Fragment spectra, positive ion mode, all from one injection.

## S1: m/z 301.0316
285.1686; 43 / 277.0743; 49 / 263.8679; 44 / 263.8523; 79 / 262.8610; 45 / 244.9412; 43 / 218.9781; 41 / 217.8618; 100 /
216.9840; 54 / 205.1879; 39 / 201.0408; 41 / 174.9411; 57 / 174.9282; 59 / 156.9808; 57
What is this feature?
Reads as inorganic or metal-containing ion. It comes off at 1.9 min.

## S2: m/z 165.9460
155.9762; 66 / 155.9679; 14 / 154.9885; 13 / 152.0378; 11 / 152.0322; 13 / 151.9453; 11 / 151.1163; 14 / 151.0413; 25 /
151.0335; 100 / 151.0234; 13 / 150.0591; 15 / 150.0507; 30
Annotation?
Reads as inorganic or metal-containing ion. A better scan would help confirm this. It comes off at 1.8 min.

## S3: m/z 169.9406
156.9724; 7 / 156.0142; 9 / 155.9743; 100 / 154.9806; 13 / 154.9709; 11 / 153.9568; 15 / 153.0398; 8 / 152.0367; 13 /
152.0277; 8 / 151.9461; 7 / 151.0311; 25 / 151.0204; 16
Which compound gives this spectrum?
Reads as inorganic or metal-containing ion. It comes off at 1.9 min.

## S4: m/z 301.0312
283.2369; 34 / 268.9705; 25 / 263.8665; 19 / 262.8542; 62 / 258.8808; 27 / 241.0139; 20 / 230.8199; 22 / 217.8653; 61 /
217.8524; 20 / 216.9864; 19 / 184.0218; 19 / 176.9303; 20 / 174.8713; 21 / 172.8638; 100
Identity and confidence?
Reads as inorganic or metal-containing ion. It comes off at 2.0 min.

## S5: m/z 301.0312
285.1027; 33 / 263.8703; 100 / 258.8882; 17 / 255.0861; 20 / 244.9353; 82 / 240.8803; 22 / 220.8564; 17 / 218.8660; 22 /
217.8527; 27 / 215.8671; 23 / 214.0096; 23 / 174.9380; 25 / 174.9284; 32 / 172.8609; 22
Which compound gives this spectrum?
Reads as inorganic or metal-containing ion. It comes off at 2.0 min.

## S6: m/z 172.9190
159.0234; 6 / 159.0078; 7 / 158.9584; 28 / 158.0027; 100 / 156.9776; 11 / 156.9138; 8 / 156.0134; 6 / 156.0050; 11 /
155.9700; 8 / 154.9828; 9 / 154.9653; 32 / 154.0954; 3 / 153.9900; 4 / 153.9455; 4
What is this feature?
Reads as inorganic or metal-containing ion. A better scan would help confirm this. It comes off at 2.0 min.

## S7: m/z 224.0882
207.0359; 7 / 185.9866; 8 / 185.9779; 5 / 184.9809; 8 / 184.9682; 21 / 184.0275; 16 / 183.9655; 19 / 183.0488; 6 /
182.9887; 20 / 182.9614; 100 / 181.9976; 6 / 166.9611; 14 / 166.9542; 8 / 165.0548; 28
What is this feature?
Reads as inorganic or metal-containing ion. A better scan would help confirm this. It comes off at 1.8 min.

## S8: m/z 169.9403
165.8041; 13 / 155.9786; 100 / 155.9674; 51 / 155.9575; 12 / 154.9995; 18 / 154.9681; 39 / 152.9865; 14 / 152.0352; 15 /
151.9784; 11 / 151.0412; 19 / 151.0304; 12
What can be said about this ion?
Reads as inorganic or metal-containing ion. A better scan would help confirm this. It comes off at 1.9 min.

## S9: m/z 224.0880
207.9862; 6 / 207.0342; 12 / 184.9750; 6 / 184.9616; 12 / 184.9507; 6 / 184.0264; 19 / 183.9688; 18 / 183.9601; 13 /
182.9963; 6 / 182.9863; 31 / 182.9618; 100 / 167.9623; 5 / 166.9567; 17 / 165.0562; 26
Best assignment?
Reads as inorganic or metal-containing ion. A better scan would help confirm this. It comes off at 1.9 min.

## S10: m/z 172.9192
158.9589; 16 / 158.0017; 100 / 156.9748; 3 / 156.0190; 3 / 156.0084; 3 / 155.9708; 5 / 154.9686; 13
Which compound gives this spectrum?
Reads as inorganic or metal-containing ion. A better scan would help confirm this. It comes off at 2.0 min.

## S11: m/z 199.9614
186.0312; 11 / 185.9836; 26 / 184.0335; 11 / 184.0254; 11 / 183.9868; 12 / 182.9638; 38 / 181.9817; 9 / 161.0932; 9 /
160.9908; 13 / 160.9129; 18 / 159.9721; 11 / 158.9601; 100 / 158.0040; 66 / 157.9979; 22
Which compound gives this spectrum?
Reads as inorganic or metal-containing ion. A better scan would help confirm this. It comes off at 2.0 min.

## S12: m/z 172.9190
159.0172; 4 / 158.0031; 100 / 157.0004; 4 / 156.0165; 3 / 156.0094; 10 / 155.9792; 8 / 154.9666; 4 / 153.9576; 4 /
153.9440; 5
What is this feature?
Reads as inorganic or metal-containing ion. A better scan would help confirm this. It comes off at 1.9 min.

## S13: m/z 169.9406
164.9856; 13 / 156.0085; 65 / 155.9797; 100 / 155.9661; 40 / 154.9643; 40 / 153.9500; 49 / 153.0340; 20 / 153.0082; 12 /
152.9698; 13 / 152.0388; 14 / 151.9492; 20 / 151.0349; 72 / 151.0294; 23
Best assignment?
Reads as inorganic or metal-containing ion. It comes off at 1.8 min.

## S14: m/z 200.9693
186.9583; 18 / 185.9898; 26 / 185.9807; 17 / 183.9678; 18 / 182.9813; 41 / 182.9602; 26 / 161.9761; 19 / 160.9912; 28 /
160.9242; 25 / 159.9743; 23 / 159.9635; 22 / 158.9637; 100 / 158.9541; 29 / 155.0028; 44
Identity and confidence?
Reads as inorganic or metal-containing ion. It comes off at 1.9 min.

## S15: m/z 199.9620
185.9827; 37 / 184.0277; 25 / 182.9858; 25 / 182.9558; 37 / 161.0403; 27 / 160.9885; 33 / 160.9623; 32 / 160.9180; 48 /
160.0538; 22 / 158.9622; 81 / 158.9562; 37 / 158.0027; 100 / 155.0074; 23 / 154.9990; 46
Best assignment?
Reads as inorganic or metal-containing ion. A better scan would help confirm this. It comes off at 1.9 min.

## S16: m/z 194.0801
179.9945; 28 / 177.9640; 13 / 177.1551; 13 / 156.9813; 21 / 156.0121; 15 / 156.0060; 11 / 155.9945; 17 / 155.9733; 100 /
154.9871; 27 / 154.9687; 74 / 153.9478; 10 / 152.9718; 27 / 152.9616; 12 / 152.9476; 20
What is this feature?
Reads as inorganic or metal-containing ion. A better scan would help confirm this. It comes off at 1.8 min.

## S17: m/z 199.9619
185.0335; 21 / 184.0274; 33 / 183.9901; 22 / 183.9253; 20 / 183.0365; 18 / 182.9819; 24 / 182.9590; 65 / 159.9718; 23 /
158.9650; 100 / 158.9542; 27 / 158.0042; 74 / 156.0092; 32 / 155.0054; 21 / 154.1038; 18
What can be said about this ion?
Reads as inorganic or metal-containing ion. A better scan would help confirm this. It comes off at 2.0 min.

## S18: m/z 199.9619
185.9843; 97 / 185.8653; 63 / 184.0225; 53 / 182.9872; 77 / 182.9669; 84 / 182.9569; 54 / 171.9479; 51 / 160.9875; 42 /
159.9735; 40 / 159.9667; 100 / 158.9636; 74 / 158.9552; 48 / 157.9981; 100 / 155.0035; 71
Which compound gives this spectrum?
Reads as inorganic or metal-containing ion. It comes off at 1.8 min.

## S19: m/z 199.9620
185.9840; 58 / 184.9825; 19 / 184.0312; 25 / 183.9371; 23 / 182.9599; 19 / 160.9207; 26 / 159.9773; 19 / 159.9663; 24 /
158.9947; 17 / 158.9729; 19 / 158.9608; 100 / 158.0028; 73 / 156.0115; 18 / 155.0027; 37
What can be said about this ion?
Reads as inorganic or metal-containing ion. A better scan would help confirm this. It comes off at 1.9 min.

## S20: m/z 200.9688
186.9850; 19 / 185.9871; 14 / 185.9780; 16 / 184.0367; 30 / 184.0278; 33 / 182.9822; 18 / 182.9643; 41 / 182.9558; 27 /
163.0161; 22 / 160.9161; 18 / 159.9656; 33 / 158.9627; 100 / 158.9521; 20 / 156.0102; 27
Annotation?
Reads as inorganic or metal-containing ion. It comes off at 2.0 min.

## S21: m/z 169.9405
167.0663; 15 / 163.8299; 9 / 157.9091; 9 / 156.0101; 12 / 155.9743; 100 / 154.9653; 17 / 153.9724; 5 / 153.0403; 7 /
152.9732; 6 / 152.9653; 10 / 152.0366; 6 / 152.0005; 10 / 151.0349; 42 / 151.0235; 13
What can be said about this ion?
Reads as inorganic or metal-containing ion. It comes off at 2.0 min.

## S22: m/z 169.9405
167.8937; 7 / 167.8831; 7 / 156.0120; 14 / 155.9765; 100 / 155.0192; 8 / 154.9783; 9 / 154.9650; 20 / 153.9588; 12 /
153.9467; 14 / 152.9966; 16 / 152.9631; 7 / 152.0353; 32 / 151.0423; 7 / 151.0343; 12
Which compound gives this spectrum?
Reads as inorganic or metal-containing ion. A better scan would help confirm this. It comes off at 2.0 min.

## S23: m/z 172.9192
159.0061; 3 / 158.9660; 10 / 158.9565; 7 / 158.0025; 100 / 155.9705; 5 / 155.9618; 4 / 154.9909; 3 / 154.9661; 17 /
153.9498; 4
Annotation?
Reads as inorganic or metal-containing ion. A better scan would help confirm this. It comes off at 2.0 min.

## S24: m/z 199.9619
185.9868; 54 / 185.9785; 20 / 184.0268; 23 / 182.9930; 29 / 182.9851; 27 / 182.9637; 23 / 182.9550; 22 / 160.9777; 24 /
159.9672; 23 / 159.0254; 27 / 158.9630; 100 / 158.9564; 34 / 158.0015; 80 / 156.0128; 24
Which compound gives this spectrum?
Reads as inorganic or metal-containing ion. A better scan would help confirm this. It comes off at 1.9 min.

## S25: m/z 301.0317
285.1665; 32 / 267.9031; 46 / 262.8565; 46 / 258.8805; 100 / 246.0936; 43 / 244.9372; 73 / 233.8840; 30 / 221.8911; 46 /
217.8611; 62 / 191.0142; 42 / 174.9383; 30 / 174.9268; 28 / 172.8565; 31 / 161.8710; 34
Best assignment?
Reads as inorganic or metal-containing ion. It comes off at 1.9 min.

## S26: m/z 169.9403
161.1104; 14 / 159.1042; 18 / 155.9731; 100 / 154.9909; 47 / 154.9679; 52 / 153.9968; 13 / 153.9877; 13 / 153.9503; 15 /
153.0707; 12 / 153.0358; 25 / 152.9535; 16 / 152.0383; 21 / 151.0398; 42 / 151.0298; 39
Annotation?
Reads as inorganic or metal-containing ion. A better scan would help confirm this. It comes off at 2.0 min.

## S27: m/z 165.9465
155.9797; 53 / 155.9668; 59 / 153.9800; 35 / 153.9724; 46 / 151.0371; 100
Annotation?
Reads as inorganic or metal-containing ion. It comes off at 2.0 min.

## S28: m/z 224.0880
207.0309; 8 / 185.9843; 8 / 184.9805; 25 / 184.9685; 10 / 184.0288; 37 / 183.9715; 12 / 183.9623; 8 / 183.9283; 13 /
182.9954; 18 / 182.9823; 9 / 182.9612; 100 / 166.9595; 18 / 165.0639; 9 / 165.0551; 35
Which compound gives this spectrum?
Reads as inorganic or metal-containing ion. A better scan would help confirm this. It comes off at 2.0 min.

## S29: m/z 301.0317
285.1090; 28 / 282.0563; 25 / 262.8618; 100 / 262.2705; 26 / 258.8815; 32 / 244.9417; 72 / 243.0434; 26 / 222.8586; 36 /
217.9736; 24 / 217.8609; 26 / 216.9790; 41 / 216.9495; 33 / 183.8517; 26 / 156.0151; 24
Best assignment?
Reads as inorganic or metal-containing ion. It comes off at 2.0 min.

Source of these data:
Method: UPLC-QTOF DDA MS/MS, 1 uL injection
Run type: blank
Study: Zostera 171106 CDWpeak 150-1200mz
